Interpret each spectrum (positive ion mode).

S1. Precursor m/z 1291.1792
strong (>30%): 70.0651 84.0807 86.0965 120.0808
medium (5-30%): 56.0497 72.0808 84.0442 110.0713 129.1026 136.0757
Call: Fragments with one fitting formula: 136.0757 C8H10NO+, 110.0713 C5H8N3+, 86.0965 C5H12N+, 84.0807 C5H10N+, 84.0442 C4H6NO+, 72.0808 C4H10N+, 70.0651 C4H8N+, 56.0497 C3H6N+. No formula scored well. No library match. It comes off at 4.9 min.

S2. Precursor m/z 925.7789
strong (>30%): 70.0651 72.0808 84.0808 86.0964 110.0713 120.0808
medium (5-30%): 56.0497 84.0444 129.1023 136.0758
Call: Fragments with one fitting formula: 136.0758 C8H10NO+, 110.0713 C5H8N3+, 86.0964 C5H12N+, 84.0808 C5H10N+, 84.0444 C4H6NO+, 72.0808 C4H10N+, 70.0651 C4H8N+, 56.0497 C3H6N+. No formula scored well. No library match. It comes off at 4.9 min.

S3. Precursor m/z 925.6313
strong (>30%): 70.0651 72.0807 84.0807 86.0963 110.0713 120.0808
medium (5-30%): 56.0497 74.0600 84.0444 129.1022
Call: Fragments with one fitting formula: 110.0713 C5H8N3+, 86.0963 C5H12N+, 84.0807 C5H10N+, 84.0444 C4H6NO+, 74.0600 C3H8NO+, 72.0807 C4H10N+, 70.0651 C4H8N+, 56.0497 C3H6N+. No formula scored well. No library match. It comes off at 4.9 min.

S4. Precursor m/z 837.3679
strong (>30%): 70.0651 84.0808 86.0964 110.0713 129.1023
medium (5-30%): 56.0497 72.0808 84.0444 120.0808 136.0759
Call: Fragments with one fitting formula: 136.0759 C8H10NO+, 110.0713 C5H8N3+, 86.0964 C5H12N+, 84.0808 C5H10N+, 84.0444 C4H6NO+, 72.0808 C4H10N+, 70.0651 C4H8N+, 56.0497 C3H6N+. No formula scored well. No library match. It comes off at 4.9 min.

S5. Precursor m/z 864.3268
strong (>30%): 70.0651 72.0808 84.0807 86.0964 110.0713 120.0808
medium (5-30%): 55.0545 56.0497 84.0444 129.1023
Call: Fragments with one fitting formula: 110.0713 C5H8N3+, 86.0964 C5H12N+, 84.0807 C5H10N+, 84.0444 C4H6NO+, 72.0808 C4H10N+, 70.0651 C4H8N+, 56.0497 C3H6N+, 55.0545 C4H7+. No formula scored well. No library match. It comes off at 5.0 min.

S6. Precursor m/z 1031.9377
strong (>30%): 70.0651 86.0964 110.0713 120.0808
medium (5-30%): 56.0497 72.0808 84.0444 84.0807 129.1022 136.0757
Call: Fragments with one fitting formula: 136.0757 C8H10NO+, 110.0713 C5H8N3+, 86.0964 C5H12N+, 84.0807 C5H10N+, 84.0444 C4H6NO+, 72.0808 C4H10N+, 70.0651 C4H8N+, 56.0497 C3H6N+. No formula scored well. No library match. It comes off at 5.0 min.

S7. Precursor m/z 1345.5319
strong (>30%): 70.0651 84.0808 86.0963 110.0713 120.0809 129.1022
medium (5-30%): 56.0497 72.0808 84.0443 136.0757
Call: Fragments with one fitting formula: 136.0757 C8H10NO+, 110.0713 C5H8N3+, 86.0963 C5H12N+, 84.0808 C5H10N+, 84.0443 C4H6NO+, 72.0808 C4H10N+, 70.0651 C4H8N+, 56.0497 C3H6N+. No formula scored well. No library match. It comes off at 5.0 min.

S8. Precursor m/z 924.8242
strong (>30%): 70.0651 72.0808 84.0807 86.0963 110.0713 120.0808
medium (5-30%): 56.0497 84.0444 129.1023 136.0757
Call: Fragments with one fitting formula: 136.0757 C8H10NO+, 110.0713 C5H8N3+, 86.0963 C5H12N+, 84.0807 C5H10N+, 84.0444 C4H6NO+, 72.0808 C4H10N+, 70.0651 C4H8N+, 56.0497 C3H6N+. No formula scored well. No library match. It comes off at 5.0 min.

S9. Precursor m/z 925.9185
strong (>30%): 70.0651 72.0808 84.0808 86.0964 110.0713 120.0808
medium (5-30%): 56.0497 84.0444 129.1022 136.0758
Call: Fragments with one fitting formula: 136.0758 C8H10NO+, 110.0713 C5H8N3+, 86.0964 C5H12N+, 84.0808 C5H10N+, 84.0444 C4H6NO+, 72.0808 C4H10N+, 70.0651 C4H8N+, 56.0497 C3H6N+. No formula scored well. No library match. It comes off at 5.0 min.

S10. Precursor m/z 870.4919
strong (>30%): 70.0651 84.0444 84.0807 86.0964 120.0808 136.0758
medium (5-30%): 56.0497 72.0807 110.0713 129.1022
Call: Fragments with one fitting formula: 136.0758 C8H10NO+, 110.0713 C5H8N3+, 86.0964 C5H12N+, 84.0807 C5H10N+, 84.0444 C4H6NO+, 72.0807 C4H10N+, 70.0651 C4H8N+, 56.0497 C3H6N+. No formula scored well. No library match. It comes off at 5.0 min.

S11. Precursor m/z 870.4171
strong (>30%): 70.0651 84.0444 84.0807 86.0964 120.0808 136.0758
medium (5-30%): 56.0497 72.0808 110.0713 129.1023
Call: Fragments with one fitting formula: 136.0758 C8H10NO+, 110.0713 C5H8N3+, 86.0964 C5H12N+, 84.0807 C5H10N+, 84.0444 C4H6NO+, 72.0808 C4H10N+, 70.0651 C4H8N+, 56.0497 C3H6N+. No formula scored well. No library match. It comes off at 5.0 min.

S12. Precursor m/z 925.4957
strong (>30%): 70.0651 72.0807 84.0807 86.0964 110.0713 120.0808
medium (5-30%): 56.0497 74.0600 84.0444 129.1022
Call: Fragments with one fitting formula: 110.0713 C5H8N3+, 86.0964 C5H12N+, 84.0807 C5H10N+, 84.0444 C4H6NO+, 74.0600 C3H8NO+, 72.0807 C4H10N+, 70.0651 C4H8N+, 56.0497 C3H6N+. No formula scored well. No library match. It comes off at 5.0 min.

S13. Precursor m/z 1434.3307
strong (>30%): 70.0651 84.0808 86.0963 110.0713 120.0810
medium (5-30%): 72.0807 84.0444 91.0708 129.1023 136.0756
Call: Fragments with one fitting formula: 136.0756 C8H10NO+, 110.0713 C5H8N3+, 86.0963 C5H12N+, 84.0808 C5H10N+, 84.0444 C4H6NO+, 72.0807 C4H10N+, 70.0651 C4H8N+. No formula scored well. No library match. It comes off at 5.0 min.

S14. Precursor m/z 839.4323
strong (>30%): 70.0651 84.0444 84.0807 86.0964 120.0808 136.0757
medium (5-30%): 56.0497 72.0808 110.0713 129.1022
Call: Fragments with one fitting formula: 136.0757 C8H10NO+, 110.0713 C5H8N3+, 86.0964 C5H12N+, 84.0807 C5H10N+, 84.0444 C4H6NO+, 72.0808 C4H10N+, 70.0651 C4H8N+, 56.0497 C3H6N+. No formula scored well. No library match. It comes off at 5.0 min.

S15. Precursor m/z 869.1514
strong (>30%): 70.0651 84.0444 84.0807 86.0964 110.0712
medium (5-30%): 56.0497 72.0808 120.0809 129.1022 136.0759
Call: Fragments with one fitting formula: 136.0759 C8H10NO+, 110.0712 C5H8N3+, 86.0964 C5H12N+, 84.0807 C5H10N+, 84.0444 C4H6NO+, 72.0808 C4H10N+, 70.0651 C4H8N+, 56.0497 C3H6N+. No formula scored well. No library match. It comes off at 5.0 min.

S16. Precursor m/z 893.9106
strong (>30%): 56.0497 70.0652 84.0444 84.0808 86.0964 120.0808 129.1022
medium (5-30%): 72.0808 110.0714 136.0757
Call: Fragments with one fitting formula: 136.0757 C8H10NO+, 110.0714 C5H8N3+, 86.0964 C5H12N+, 84.0808 C5H10N+, 84.0444 C4H6NO+, 72.0808 C4H10N+, 70.0652 C4H8N+, 56.0497 C3H6N+. No formula scored well. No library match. It comes off at 5.0 min.

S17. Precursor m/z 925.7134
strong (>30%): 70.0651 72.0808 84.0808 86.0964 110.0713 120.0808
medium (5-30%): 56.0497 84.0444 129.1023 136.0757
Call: Fragments with one fitting formula: 136.0757 C8H10NO+, 110.0713 C5H8N3+, 86.0964 C5H12N+, 84.0808 C5H10N+, 84.0444 C4H6NO+, 72.0808 C4H10N+, 70.0651 C4H8N+, 56.0497 C3H6N+. No formula scored well. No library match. It comes off at 5.0 min.

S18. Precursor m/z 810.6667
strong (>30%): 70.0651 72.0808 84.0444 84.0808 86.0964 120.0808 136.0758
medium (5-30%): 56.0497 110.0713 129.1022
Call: Fragments with one fitting formula: 136.0758 C8H10NO+, 110.0713 C5H8N3+, 86.0964 C5H12N+, 84.0808 C5H10N+, 84.0444 C4H6NO+, 72.0808 C4H10N+, 70.0651 C4H8N+, 56.0497 C3H6N+. No formula scored well. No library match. It comes off at 5.0 min.

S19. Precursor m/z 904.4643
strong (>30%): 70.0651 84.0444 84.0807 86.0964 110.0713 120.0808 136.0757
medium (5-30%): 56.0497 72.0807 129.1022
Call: Fragments with one fitting formula: 136.0757 C8H10NO+, 110.0713 C5H8N3+, 86.0964 C5H12N+, 84.0807 C5H10N+, 84.0444 C4H6NO+, 72.0807 C4H10N+, 70.0651 C4H8N+, 56.0497 C3H6N+. No formula scored well. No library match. It comes off at 5.0 min.

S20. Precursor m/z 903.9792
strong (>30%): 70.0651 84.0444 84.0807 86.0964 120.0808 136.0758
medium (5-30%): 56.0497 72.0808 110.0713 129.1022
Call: Fragments with one fitting formula: 136.0758 C8H10NO+, 110.0713 C5H8N3+, 86.0964 C5H12N+, 84.0807 C5H10N+, 84.0444 C4H6NO+, 72.0808 C4H10N+, 70.0651 C4H8N+, 56.0497 C3H6N+. No formula scored well. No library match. It comes off at 5.0 min.

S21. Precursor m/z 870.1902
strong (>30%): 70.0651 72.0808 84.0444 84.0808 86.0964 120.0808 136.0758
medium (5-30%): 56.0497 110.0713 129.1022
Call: Fragments with one fitting formula: 136.0758 C8H10NO+, 110.0713 C5H8N3+, 86.0964 C5H12N+, 84.0808 C5H10N+, 84.0444 C4H6NO+, 72.0808 C4H10N+, 70.0651 C4H8N+, 56.0497 C3H6N+. No formula scored well. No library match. It comes off at 5.0 min.

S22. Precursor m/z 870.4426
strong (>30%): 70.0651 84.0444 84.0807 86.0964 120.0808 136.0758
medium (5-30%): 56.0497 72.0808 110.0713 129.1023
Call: Fragments with one fitting formula: 136.0758 C8H10NO+, 110.0713 C5H8N3+, 86.0964 C5H12N+, 84.0807 C5H10N+, 84.0444 C4H6NO+, 72.0808 C4H10N+, 70.0651 C4H8N+, 56.0497 C3H6N+. No formula scored well. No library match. It comes off at 5.0 min.

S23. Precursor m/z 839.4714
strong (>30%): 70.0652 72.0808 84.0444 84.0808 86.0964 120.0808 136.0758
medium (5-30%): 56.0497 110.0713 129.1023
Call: Ion formula probably C43H64N7O10+. The selected precursor is its M+1 isotope peak. (p = 0.58). It comes off at 5.0 min.

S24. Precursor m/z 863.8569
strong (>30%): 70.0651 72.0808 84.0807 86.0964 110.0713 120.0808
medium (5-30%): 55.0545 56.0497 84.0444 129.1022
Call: Fragments with one fitting formula: 110.0713 C5H8N3+, 86.0964 C5H12N+, 84.0807 C5H10N+, 84.0444 C4H6NO+, 72.0808 C4H10N+, 70.0651 C4H8N+, 56.0497 C3H6N+, 55.0545 C4H7+. No formula scored well. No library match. It comes off at 5.0 min.

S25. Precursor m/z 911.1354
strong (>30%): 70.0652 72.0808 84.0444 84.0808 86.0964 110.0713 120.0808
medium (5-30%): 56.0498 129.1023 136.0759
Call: Fragments with one fitting formula: 136.0759 C8H10NO+, 110.0713 C5H8N3+, 86.0964 C5H12N+, 84.0808 C5H10N+, 84.0444 C4H6NO+, 72.0808 C4H10N+, 70.0652 C4H8N+, 56.0498 C3H6N+. No formula scored well. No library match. It comes off at 5.0 min.

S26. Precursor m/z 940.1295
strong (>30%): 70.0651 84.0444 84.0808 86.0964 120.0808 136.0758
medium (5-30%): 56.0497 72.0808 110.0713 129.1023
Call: Fragments with one fitting formula: 136.0758 C8H10NO+, 110.0713 C5H8N3+, 86.0964 C5H12N+, 84.0808 C5H10N+, 84.0444 C4H6NO+, 72.0808 C4H10N+, 70.0651 C4H8N+, 56.0497 C3H6N+. No formula scored well. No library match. It comes off at 5.0 min.

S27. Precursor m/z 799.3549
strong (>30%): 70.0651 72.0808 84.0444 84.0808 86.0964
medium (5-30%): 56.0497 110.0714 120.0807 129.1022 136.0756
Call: Fragments with one fitting formula: 136.0756 C8H10NO+, 110.0714 C5H8N3+, 86.0964 C5H12N+, 84.0808 C5H10N+, 84.0444 C4H6NO+, 72.0808 C4H10N+, 70.0651 C4H8N+, 56.0497 C3H6N+. No formula scored well. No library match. It comes off at 5.0 min.

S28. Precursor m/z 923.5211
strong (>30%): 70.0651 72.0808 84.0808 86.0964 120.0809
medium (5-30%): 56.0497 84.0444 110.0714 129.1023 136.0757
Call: Fragments with one fitting formula: 136.0757 C8H10NO+, 110.0714 C5H8N3+, 86.0964 C5H12N+, 84.0808 C5H10N+, 84.0444 C4H6NO+, 72.0808 C4H10N+, 70.0651 C4H8N+, 56.0497 C3H6N+. No formula scored well. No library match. It comes off at 5.0 min.

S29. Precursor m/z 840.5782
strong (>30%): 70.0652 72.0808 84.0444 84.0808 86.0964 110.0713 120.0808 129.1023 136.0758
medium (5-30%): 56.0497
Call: Fragments with one fitting formula: 136.0758 C8H10NO+, 110.0713 C5H8N3+, 86.0964 C5H12N+, 84.0808 C5H10N+, 84.0444 C4H6NO+, 72.0808 C4H10N+, 70.0652 C4H8N+, 56.0497 C3H6N+. No formula scored well. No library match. It comes off at 5.0 min.

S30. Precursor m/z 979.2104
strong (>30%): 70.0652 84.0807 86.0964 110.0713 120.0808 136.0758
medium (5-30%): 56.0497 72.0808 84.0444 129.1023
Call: Fragments with one fitting formula: 136.0758 C8H10NO+, 110.0713 C5H8N3+, 86.0964 C5H12N+, 84.0807 C5H10N+, 84.0444 C4H6NO+, 72.0808 C4H10N+, 70.0652 C4H8N+, 56.0497 C3H6N+. No formula scored well. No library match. It comes off at 5.1 min.

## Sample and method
Organism: Mus musculus
Acquired on: Q Exactive
Preparation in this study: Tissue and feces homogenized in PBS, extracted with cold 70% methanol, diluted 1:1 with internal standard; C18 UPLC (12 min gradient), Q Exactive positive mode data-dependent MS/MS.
Sample: extract: 70% methanol; material: liver
Title: BAAT knockout mouse metabolome
